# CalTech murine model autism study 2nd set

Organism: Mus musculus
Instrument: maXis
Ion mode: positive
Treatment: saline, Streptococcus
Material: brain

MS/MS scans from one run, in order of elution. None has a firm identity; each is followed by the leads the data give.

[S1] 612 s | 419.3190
417.327 12
417.277 7
398.791 10
397.274 9
396.924 13
395.689 7
385.224 6
384.766 6
364.216 7
352.028 10
351.709 12
339.184 6
333.172 6
331.205 11
321.007 8
299.118 6
297.089 11
293.191 13
293.004 8
281.096 6
275.162 9
269.977 6
255.072 8
251.094 9
241.974 8
232.943 8
230.063 15
217.065 10
184.073 7
167.031 9
157.017 6
150.026 9
149.024 100 C8H5O3+
127.149 16 C9H19+
85.100 10
83.085 7 C6H11+
Annotation?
Ion formula probably C26H43O4+. Likely class: Benzene and substituted derivatives. (p = 0.84).
Ranked candidates for C26H42O4 [M+H]+: 0.11 Diisononyl phthalate, CC(C)CCCCCCOC(=O)c1ccccc1C(=O)OCCCCCCC(C)C | 0.03 Octyl decyl phthalate, CCCCCCCCCCOC(=O)c1ccccc1C(=O)OCCCCCCCC | 0.86 something else

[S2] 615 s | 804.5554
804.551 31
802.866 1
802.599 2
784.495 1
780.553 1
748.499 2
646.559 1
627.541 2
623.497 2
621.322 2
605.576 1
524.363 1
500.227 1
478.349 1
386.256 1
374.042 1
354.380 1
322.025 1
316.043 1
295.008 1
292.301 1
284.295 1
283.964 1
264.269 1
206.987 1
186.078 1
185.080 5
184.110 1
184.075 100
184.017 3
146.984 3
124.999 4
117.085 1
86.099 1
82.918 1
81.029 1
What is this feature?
Likely the lipid PC 38:7 (C46H78NO8P, [M+H]+). (p = 0.83)

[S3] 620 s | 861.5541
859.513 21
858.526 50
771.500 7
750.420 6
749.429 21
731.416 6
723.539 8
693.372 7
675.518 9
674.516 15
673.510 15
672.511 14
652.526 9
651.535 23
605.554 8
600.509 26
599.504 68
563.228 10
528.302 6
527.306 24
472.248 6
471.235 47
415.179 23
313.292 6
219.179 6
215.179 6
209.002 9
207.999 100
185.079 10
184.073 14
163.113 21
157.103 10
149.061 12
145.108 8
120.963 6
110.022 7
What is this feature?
Low-mass fragments fit 157.103 C12H13+, 145.108 C5H13N4O+.

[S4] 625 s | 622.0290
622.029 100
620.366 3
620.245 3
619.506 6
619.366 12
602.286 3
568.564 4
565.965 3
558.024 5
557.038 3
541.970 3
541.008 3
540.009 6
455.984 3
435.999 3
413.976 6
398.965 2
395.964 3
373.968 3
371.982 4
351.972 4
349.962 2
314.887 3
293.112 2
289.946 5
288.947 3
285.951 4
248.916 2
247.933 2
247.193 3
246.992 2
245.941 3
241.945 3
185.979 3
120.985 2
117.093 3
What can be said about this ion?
Neutral losses: C4H8 to 565.965. Low-mass fragments fit 117.093 C6H13O2+.

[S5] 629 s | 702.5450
702.544 47 C39H77NO7P+ (precursor)
700.622 3
699.969 4
698.954 4
683.563 4
682.560 8
682.502 3
563.529 5
562.530 5
561.522 24
521.510 4
520.506 13
462.290 6
392.300 6
390.282 11 C20H41NO4P+
364.265 17
340.285 9 C20H38NO3+
339.292 58 C21H39O3+
314.277 6
313.276 28 C19H37O3+
311.263 10
283.280 3
282.282 8 C18H36NO+
279.266 8
266.285 5 C18H36N+
265.272 6
264.267 27
252.268 3
185.080 4
184.075 100 C5H15NO4P+
125.000 8 C2H6O4P+
121.102 4
112.085 4
109.102 4
104.108 3
97.104 4
What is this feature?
Ion formula probably C39H77NO7P+. (p = 0.79)

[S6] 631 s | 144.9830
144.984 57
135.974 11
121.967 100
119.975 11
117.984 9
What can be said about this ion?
Likely inorganic or metal-containing ion. (p = 0.80)

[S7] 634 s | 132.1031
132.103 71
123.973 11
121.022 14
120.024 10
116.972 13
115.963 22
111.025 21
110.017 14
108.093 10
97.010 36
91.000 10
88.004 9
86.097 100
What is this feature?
[M+H]+ of C6H13NO2; a weak lead is Leucine, CC(C)CC(N)C(=O)O or something close to it.

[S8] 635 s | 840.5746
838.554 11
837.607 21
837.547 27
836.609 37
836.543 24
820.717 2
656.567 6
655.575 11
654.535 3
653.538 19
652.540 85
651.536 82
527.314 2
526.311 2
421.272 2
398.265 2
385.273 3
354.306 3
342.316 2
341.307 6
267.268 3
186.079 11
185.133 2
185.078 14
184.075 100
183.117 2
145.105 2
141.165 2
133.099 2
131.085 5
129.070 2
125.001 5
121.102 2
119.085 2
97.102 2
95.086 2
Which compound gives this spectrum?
Ion formula probably C44H84NNaO10P+. This ion alone may not settle the call.

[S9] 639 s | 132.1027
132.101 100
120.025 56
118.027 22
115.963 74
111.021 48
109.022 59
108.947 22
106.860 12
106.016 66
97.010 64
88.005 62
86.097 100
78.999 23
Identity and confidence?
[M+H]+ of C6H13NO2; a weak lead is Leucine, CC(C)CC(N)C(=O)O or something close to it. Much of the strong signal is not assigned to this ion.

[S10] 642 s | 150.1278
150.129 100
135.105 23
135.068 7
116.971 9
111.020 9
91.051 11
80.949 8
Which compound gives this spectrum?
Ion formula probably C10H16N+.

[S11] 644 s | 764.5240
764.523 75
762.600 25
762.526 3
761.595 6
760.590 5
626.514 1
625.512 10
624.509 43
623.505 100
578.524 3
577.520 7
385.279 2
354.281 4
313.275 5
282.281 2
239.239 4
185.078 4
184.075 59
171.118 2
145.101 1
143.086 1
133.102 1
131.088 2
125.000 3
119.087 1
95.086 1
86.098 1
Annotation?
The ion is C43H75NO8P+.

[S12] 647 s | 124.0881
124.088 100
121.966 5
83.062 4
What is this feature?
Ion formula probably C6H10N3+. A better scan would help confirm this.

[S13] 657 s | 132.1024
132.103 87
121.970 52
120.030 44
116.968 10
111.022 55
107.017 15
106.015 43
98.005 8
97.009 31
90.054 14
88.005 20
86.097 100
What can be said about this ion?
Ion C6H14NO2+, likely [M+H]+ of C6H13NO2; structure open.

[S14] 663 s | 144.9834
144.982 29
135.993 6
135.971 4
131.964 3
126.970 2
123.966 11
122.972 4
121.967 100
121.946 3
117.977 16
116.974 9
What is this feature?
Likely inorganic or metal-containing ion. (p = 0.80)

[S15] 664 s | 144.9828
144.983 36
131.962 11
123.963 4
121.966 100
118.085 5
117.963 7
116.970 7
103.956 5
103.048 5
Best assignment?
Likely inorganic or metal-containing ion. (p = 0.80)
